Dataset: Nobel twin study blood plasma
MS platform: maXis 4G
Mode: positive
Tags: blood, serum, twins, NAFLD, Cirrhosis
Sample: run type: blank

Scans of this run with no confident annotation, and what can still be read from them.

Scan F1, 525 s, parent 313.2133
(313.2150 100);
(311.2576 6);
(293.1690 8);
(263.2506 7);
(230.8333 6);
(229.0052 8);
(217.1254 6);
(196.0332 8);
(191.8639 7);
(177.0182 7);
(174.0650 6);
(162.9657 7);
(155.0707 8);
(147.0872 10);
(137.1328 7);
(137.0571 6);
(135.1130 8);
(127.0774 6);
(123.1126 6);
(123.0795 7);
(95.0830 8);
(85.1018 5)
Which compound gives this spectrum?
Ion formula C19H30NaO2+; adduct and structure open. This ion alone may not settle the call.

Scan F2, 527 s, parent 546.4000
(546.3979 100) [precursor];
(530.3838 33);
(529.3713 81) [C29H53O8+ (loss of NH3)];
(485.3435 18);
(415.9870 13);
(403.2315 10) [C20H35O8+];
(358.9332 10);
(309.1931 12);
(291.2319 41) [C19H31O2+];
(271.1322 11) [C17H19O3+];
(209.1183 24) [C12H17O3+];
(177.1152 15) [C11H15NO+•];
(171.0632 16);
(165.0903 24) [C10H13O2+];
(157.0807 10);
(147.0840 24);
(133.0852 47);
(127.1460 10);
(121.0646 33) [C8H9O+];
(89.0582 23);
(87.0426 26);
(85.1008 22) [C6H13+]
Best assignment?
Likely formula C29H52O8 ([M+NH4]+, ion C29H56NO8+).
Structure candidates for C29H52O8 [M+NH4]+, most likely first: CCCCCCCCCc1ccc(OCCOCCOCCOCCOCCOCCOCCO)cc1 (0.38); CC(C)CCCCCCc1ccc(OCCOCCOCCOCCOCCOCCOCCO)cc1 (0.03); something else (0.59)

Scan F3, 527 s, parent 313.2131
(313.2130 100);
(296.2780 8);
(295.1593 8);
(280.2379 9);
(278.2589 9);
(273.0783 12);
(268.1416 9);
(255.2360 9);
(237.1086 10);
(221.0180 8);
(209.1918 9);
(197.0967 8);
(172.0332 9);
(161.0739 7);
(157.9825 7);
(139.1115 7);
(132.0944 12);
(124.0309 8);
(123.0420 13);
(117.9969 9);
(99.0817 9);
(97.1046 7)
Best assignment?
Ion formula C19H30NaO2+; adduct and structure open. This ion alone may not settle the call.

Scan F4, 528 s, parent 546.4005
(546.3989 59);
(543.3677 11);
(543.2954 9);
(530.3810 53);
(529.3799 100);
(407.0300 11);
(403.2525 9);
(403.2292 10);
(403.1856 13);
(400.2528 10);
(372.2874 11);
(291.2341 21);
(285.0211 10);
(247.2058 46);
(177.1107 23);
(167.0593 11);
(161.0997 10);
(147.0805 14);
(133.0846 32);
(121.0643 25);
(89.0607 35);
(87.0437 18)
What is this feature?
Likely formula C29H52O8 ([M+NH4]+, ion C29H56NO8+).

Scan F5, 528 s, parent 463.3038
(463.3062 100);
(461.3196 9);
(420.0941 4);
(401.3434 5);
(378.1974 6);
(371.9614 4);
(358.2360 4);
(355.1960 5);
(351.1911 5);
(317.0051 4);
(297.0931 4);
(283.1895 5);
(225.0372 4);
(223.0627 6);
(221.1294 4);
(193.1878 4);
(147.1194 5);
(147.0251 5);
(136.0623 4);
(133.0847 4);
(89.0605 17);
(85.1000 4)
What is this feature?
Low-mass fragments fit 89.0605 C4H9O2+.

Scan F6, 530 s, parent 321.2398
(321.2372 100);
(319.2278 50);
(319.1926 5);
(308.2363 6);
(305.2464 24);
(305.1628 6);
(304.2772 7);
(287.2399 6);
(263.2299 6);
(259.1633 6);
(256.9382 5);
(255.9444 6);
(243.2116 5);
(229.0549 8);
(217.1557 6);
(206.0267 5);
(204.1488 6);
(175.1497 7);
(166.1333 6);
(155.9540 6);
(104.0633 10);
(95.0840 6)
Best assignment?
Low-mass fragments fit 166.1333 C9H16N3+.

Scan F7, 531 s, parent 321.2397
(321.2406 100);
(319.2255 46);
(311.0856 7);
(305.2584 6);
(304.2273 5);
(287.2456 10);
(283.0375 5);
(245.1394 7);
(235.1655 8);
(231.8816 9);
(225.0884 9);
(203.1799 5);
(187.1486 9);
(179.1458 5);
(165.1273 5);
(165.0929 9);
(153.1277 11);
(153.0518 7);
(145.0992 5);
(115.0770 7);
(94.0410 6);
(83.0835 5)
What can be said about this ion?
Ion formula C18H34NaO3+; adduct and structure open. This ion alone may not settle the call.

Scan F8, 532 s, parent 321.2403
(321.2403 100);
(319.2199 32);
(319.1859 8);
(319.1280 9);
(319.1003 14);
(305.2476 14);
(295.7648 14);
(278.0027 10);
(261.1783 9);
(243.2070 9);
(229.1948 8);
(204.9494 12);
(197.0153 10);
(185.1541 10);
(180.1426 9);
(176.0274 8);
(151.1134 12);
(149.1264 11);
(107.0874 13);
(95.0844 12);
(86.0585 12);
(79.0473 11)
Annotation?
Ion formula C18H34NaO3+; adduct and structure open. This ion alone may not settle the call. Some main peaks are unassigned, so the spectrum may be mixed.

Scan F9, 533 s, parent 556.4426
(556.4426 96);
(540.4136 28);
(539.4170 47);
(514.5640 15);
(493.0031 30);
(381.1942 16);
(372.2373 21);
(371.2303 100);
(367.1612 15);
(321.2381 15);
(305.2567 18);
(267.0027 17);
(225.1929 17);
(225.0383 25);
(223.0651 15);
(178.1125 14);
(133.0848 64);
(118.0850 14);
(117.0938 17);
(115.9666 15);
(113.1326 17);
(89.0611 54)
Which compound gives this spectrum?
Likely formula C28H58O9 ([M+NH4]+, ion C28H62NO9+).

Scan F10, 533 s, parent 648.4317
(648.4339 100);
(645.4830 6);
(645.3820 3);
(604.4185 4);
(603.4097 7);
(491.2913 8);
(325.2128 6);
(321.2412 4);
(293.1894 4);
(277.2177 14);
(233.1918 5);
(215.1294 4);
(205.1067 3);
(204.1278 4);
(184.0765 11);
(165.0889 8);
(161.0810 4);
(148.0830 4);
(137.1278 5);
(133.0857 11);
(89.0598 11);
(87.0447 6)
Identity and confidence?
Mass differences fit CH3NO to 603.4097. Low-mass fragments fit 89.0598 C4H9O2+, 87.0447 C4H7O2+.

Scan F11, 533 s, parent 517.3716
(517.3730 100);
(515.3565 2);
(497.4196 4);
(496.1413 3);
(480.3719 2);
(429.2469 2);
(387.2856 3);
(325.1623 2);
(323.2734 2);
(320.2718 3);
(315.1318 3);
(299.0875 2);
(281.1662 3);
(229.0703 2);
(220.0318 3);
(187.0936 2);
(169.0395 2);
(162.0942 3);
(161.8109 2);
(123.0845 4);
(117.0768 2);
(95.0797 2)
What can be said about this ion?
Best ion formula, uncertain: C26H54NaO8+. This ion alone may not settle the call.

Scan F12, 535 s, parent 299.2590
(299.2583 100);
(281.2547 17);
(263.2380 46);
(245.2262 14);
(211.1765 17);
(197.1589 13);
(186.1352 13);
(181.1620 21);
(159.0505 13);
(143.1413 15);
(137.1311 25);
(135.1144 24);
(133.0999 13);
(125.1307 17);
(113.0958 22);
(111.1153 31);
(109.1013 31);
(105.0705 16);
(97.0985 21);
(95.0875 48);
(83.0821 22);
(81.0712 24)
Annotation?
Ion formula C18H35O3+; adduct and structure open.

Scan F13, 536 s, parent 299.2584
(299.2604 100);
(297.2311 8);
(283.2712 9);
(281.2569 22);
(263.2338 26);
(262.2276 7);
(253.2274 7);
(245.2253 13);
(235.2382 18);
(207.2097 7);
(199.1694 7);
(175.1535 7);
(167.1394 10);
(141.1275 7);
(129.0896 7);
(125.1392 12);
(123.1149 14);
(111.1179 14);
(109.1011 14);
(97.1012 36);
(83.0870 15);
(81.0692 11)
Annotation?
Low-mass fragments fit 141.1275 C9H17O+, 109.1011 C8H13+, 97.1012 C7H13+, 81.0692 C6H9+.

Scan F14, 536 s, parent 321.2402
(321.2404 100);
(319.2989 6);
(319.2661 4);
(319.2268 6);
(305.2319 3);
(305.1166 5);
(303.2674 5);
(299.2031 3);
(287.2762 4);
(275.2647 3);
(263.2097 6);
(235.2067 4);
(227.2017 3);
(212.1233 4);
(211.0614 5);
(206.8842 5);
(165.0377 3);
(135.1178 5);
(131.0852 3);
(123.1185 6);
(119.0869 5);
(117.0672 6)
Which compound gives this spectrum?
Ion formula C18H34NaO3+; adduct and structure open. This ion alone may not settle the call.

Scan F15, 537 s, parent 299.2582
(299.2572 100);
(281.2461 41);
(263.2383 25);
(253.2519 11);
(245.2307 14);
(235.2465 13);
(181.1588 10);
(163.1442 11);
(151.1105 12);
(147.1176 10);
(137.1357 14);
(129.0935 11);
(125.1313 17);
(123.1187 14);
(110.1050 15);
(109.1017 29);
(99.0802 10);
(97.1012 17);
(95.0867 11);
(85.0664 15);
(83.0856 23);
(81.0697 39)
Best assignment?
Ion formula C18H35O3+; adduct and structure open.
